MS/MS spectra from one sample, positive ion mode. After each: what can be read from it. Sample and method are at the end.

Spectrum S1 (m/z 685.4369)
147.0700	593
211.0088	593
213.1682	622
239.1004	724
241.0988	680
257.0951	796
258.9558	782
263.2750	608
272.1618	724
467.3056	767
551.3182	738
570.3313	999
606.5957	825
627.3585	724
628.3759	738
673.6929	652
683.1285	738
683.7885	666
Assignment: Ion formula probably C42H63NaO4P+. This ion alone may not settle the call. Elutes at 513 s.

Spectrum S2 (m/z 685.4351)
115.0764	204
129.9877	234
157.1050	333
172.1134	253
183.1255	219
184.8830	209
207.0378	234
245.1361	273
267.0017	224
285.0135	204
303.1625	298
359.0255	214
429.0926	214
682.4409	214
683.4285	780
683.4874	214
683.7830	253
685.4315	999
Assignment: Ion formula probably C42H63NaO4P+. This ion alone may not settle the call. Elutes at 514 s.

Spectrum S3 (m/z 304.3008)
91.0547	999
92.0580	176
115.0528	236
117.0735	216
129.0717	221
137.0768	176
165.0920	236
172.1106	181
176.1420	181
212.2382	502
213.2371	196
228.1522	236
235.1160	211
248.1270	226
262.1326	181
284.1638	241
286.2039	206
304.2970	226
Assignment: Assigned ions: 212.2382 C14H30N+, 91.0547 C7H7+. Ion formula probably C21H38N+. Much of the strong signal is not assigned to this ion. Elutes at 515 s.

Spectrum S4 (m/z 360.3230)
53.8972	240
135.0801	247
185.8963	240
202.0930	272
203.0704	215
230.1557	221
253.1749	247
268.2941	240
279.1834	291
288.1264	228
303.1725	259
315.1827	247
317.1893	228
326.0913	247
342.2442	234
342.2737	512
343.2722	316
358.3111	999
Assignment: Ion formula probably C22H43NNaO+. This ion alone may not settle the call. Much of the strong signal is not assigned to this ion. Elutes at 515 s.

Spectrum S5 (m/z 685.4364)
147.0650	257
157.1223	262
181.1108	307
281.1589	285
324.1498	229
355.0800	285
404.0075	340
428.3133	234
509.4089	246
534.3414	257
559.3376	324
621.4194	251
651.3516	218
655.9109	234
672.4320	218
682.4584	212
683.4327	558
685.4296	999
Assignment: Mass differences fit CH2O2 + H2O to 621.4194. The ion is C42H63NaO4P+. This ion alone may not settle the call. Elutes at 516 s.

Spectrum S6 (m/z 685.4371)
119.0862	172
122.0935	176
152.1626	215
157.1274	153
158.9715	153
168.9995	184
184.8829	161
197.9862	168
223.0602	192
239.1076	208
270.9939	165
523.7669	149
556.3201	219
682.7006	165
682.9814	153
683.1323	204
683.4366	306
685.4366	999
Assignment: The ion is C42H63NaO4P+. This ion alone may not settle the call. Much of the strong signal is not assigned to this ion. Elutes at 518 s.

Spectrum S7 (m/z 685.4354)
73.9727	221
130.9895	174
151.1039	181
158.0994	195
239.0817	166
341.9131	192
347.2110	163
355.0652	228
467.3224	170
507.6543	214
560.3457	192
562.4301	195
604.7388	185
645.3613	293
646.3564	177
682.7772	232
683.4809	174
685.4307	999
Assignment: The ion is C42H63NaO4P+. This ion alone may not settle the call. Elutes at 519 s.

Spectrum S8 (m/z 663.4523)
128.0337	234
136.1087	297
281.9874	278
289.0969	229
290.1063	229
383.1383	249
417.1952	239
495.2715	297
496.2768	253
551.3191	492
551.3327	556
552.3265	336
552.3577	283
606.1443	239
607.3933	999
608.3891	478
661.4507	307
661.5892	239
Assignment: The ion is C42H64O4P+. A better scan would help confirm this. Much of the strong signal is not assigned to this ion. Elutes at 520 s.

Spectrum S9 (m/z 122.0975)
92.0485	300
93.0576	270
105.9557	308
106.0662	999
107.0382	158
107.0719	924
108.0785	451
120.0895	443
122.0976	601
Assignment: Assigned ions: 106.0662 C7H8N+, 92.0485 C6H6N+. [M+H]+ of C8H11N; best candidate, uncertain: N,N-Dimethylaniline, CN(C)c1ccccc1. Likely class: Pyridines and derivatives. Elutes at 520 s.
Candidates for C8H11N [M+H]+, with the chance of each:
- N,N-Dimethylaniline, CN(C)c1ccccc1 0.54
- 2,4,6-Trimethylpyridine, Cc1cc(C)nc(C)c1 0.05
- other 0.41

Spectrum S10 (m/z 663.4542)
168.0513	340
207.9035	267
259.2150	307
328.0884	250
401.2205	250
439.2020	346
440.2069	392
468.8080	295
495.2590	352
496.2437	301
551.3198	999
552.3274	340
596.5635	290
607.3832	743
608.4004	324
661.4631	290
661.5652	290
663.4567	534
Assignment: Mass differences fit C4H8 to 607.3832. Ion formula probably C42H64O4P+. A better scan would help confirm this. Much of the strong signal is not assigned to this ion. Elutes at 522 s.

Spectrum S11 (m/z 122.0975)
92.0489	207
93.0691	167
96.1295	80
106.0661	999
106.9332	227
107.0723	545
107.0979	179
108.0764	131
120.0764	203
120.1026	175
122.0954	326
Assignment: [M+H]+ of C8H11N; best candidate, uncertain: N,N-Dimethylaniline, CN(C)c1ccccc1. Elutes at 523 s.
Candidates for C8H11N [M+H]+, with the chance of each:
- N,N-Dimethylaniline, CN(C)c1ccccc1 0.61
- 2,4,6-Trimethylpyridine, Cc1cc(C)nc(C)c1 0.07
- other 0.32

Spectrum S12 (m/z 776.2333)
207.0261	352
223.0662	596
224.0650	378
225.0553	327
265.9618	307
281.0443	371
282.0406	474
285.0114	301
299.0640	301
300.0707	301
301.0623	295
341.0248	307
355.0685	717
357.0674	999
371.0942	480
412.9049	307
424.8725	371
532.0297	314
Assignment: Reads as siloxane background ion. A better scan would help confirm this. Elutes at 525 s.

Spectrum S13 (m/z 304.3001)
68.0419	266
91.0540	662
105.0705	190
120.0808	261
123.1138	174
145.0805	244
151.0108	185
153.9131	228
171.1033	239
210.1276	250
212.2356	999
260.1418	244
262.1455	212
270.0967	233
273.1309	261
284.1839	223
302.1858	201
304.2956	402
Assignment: Ion formula probably C21H38N+. Much of the strong signal is not assigned to this ion. Elutes at 533 s.

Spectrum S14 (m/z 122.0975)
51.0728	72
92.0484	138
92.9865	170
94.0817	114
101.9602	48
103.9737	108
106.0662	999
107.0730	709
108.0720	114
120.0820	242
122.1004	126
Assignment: [M+H]+ of C8H11N; best candidate, uncertain: N,N-Dimethylaniline, CN(C)c1ccccc1. Likely class: Pyridines and derivatives. Elutes at 539 s.
Candidates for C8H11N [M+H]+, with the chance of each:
- N,N-Dimethylaniline, CN(C)c1ccccc1 0.58
- 2,4,6-Trimethylpyridine, Cc1cc(C)nc(C)c1 0.05
- other 0.37

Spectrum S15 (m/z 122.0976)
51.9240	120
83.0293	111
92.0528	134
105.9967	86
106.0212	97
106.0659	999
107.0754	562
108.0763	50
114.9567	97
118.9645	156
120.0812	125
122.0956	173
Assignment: Ion formula probably C8H12N+. A better scan would help confirm this. Elutes at 540 s.

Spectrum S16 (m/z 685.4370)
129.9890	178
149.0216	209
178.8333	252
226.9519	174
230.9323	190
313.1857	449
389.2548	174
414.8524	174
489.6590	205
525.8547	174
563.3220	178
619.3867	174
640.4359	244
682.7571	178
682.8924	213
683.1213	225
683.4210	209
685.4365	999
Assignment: The ion is C42H63NaO4P+. This ion alone may not settle the call. Elutes at 541 s.

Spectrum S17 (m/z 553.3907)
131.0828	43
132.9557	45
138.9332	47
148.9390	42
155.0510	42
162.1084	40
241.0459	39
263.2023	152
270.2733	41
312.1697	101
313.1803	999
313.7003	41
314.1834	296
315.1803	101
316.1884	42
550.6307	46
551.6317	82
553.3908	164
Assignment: Ion formula probably C30H58NaO5S+. Elutes at 542 s.
Candidates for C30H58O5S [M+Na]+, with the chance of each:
- Didodecyl 3,3'-sulphinylbispropionate, CCCCCCCCCCCCOC(=O)CC[S+]([O-])CCC(=O)OCCCCCCCCCCCC 0.35
- other 0.65

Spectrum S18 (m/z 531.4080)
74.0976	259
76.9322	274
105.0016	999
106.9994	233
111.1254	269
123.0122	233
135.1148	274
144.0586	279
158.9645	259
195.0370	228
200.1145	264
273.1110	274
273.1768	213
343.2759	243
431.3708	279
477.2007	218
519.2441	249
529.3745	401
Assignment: Ion formula probably C30H59O5S+. A better scan would help confirm this. Much of the strong signal is not assigned to this ion. Elutes at 542 s.

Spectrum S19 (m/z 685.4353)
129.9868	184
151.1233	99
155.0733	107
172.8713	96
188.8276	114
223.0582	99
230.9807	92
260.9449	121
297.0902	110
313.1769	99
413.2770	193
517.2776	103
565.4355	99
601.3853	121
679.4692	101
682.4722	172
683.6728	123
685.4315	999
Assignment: The ion is C42H63NaO4P+. This ion alone may not settle the call. Elutes at 542 s.

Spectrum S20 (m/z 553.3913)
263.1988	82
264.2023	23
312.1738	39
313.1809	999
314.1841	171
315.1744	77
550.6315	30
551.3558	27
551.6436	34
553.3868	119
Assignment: Ion formula probably C30H58NaO5S+. Elutes at 543 s.
Candidates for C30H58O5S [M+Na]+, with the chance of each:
- Didodecyl 3,3'-sulphinylbispropionate, CCCCCCCCCCCCOC(=O)CC[S+]([O-])CCC(=O)OCCCCCCCCCCCC 0.37
- other 0.63

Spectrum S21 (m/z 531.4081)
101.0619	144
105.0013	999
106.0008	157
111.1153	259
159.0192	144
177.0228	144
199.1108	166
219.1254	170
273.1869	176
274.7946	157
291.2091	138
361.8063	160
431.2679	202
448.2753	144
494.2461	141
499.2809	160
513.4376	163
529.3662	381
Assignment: Ion formula probably C30H59O5S+. Elutes at 543 s.

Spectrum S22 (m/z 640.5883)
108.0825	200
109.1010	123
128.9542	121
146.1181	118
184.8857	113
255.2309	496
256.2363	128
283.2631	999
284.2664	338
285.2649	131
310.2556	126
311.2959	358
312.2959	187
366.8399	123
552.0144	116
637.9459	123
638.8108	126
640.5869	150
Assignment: Assigned ions: 283.2631 C18H35O2+, 255.2309 C16H31O2+. Ion formula probably C39H78NO5+. Elutes at 545 s.

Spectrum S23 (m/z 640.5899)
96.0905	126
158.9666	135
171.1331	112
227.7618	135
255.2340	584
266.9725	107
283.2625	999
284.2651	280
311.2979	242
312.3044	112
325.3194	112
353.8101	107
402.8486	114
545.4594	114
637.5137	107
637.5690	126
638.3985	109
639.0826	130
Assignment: Ion formula probably C39H78NO5+. Elutes at 546 s.

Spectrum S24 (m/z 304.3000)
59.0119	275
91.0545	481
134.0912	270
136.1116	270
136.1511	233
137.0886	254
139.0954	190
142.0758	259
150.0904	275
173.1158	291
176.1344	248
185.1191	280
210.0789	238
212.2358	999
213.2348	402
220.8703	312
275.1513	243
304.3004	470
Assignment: Main product ions: 212.2358 C14H30N+, 136.1116 C9H14N+, 91.0545 C7H7+. Tentatively Benzododecinium, CCCCCCCCCCCC[N+](C)(C)Cc1ccccc1 or a related isomer (C21H38N, [M]+). Much of the strong signal is not assigned to this ion. Elutes at 547 s.

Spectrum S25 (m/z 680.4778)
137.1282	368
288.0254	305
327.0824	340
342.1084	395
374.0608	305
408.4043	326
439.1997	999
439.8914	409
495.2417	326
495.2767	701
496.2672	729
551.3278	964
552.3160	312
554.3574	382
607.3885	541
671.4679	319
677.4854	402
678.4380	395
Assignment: Ion formula probably C42H67NO4P+. This ion alone may not settle the call. Elutes at 549 s.

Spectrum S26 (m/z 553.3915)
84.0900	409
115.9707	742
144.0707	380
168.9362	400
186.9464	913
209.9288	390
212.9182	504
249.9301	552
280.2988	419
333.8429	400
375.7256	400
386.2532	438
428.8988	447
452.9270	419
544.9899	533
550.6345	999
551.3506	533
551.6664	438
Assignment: Ion formula probably C30H58NaO5S+. A better scan would help confirm this. Much of the strong signal is not assigned to this ion. Elutes at 551 s.

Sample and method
Mass spectrometer: maXis
Study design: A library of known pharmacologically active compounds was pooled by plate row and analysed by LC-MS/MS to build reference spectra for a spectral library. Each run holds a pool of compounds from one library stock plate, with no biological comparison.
Dose: 10 µM
Extract: methanol
Run type: standard
Project: NIH Pharmacologically Active Library
